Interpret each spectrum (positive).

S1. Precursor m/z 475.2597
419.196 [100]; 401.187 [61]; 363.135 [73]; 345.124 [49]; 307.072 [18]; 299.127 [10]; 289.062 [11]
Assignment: Candidate ion formulas, none certain: C27H40O5P+ (97% of fragment height). Neutral losses: C4H8 to 419.196. Retention time: 8.7 min.

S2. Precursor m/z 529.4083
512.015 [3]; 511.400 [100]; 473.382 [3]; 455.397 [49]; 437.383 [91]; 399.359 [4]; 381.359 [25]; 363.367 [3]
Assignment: Candidate ion formulas, none certain: C31H53N4O3+ (88% of fragment height). Neutral losses: H2O to 511.400. Retention time: 8.7 min.

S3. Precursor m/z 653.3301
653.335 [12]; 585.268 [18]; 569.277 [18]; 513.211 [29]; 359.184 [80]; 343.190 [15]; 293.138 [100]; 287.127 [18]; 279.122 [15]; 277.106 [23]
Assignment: Ion formula probably C33H50N4NaO6S+. A better scan would help confirm this. Retention time: 8.7 min.
Structure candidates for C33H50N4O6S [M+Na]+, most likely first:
Remikiren, CC(C)(C)S(=O)(=O)CC(Cc1ccccc1)C(=O)NC(Cc1cnc[nH]1)C(=O)NC(CC1CCCCC1)C(O)C(O)C1CC1: 0.25
other: 0.75
Peak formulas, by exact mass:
513.211 C24H34N4NaO5S+
585.268 C28H42N4NaO6S+ loss of C5H8
653.335 C33H50N4NaO6S+ (precursor)

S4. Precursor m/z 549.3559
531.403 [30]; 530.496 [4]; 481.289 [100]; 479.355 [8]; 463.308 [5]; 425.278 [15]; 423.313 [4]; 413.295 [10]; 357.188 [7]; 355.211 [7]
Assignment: Ion formula probably C36H45N4O+. Much of the strong signal is not assigned to this ion. Retention time: 8.7 min.

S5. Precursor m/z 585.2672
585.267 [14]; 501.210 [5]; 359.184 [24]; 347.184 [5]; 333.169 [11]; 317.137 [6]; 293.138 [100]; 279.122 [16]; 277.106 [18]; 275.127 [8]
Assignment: Possibly a dimer of the ion at 293.138. Candidate ion formulas, none certain: C32H41O10+ (95% of fragment height). Under C32H41O10+: main product ions: 501.210 C27H33O9+, 359.184 C21H27O5+, 347.184 C20H27O5+, 333.169 C19H25O5+, 317.137 C18H21O5+, 293.138 C16H21O5+, 279.122 C15H19O5+, 277.106 C15H17O5+, 275.127 C16H19O4+. Retention time: 8.7 min.

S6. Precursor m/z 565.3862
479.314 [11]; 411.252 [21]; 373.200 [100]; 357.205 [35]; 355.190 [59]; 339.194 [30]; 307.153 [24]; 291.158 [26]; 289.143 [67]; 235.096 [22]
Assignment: Ion formula probably C36H53O5+. Likely class: Prenol lipids. Retention time: 8.9 min.
Peak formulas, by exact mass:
235.096 C13H15O4+
289.143 C17H21O4+
291.158 C17H23O4+
307.153 C17H23O5+
339.194 C22H27O3+
355.190 C22H27O4+
357.205 C22H29O4+
373.200 C22H29O5+
411.252 C26H35O4+
479.314 C31H43O4+ loss of C5H10O

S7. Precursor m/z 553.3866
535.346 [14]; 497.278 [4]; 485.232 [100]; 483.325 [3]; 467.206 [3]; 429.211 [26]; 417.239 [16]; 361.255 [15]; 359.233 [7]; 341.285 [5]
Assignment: Composition C35H53O5+; not identified further. A better scan would help confirm this. Much of the strong signal is not assigned to this ion. Retention time: 8.9 min.

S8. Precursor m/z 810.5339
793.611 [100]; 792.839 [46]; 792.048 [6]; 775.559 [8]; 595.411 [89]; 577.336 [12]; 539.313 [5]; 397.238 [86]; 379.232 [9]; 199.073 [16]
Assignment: Composition C44H76NO12+; not identified further. A better scan would help confirm this. Retention time: 8.9 min.

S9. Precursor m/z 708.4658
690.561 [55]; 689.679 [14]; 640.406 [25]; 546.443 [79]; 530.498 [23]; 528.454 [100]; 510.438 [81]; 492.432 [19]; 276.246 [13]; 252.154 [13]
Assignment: Ion formula probably C39H66NO10+. A better scan would help confirm this. Retention time: 9.0 min.
Peak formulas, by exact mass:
492.432 C35H56O+•
528.454 C38H58N+
546.443 C38H58O2+•
640.406 C34H58NO10+ loss of C5H8

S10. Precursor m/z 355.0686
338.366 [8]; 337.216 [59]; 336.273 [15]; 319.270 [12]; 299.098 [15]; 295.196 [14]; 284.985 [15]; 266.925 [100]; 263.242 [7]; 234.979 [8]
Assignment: Reads as siloxane background ion. A better scan would help confirm this. Retention time: 9.0 min.

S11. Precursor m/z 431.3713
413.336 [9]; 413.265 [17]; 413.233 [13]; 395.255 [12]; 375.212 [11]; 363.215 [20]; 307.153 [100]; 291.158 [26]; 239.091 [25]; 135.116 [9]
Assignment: Small ions: 135.116 C10H15+. Retention time: 9.0 min.

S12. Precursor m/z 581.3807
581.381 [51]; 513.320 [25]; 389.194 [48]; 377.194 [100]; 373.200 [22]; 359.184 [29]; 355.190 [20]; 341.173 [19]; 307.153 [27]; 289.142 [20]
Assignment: Ion formula probably C36H53O6+. Retention time: 9.1 min.
Peak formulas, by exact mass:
289.142 C17H21O4+
307.153 C17H23O5+
341.173 C21H25O4+
355.190 C22H27O4+
359.184 C21H27O5+
373.200 C22H29O5+
377.194 C21H29O6+
389.194 C22H29O6+
513.320 C31H45O6+ loss of C5H8
581.381 C36H53O6+ (precursor)

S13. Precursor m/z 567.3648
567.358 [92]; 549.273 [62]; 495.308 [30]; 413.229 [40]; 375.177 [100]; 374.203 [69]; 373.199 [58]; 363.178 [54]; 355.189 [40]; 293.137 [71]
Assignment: No annotation. Retention time: 9.1 min.

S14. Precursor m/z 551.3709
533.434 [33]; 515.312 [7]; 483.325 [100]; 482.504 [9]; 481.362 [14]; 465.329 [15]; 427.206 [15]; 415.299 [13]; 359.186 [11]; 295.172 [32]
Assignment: Ion formula probably C35H51O5+. A better scan would help confirm this. Retention time: 9.1 min.

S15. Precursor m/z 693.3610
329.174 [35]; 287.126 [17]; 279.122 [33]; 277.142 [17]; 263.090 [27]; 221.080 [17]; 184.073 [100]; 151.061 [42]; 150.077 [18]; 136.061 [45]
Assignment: Small ions: 151.061 C6H7N4O+, 136.061 C5H6N5+. Often a marker: 136.061 (protonated adenine); isomers are possible. Retention time: 9.2 min.

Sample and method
Source given for the study: soil microbial community
Acquired on: LTQ Orbitrap Velos Pro
Method: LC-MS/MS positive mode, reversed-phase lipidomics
Time: 90 min after wet-up
Treatment: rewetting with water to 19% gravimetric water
Material: arid grassland soil
Title: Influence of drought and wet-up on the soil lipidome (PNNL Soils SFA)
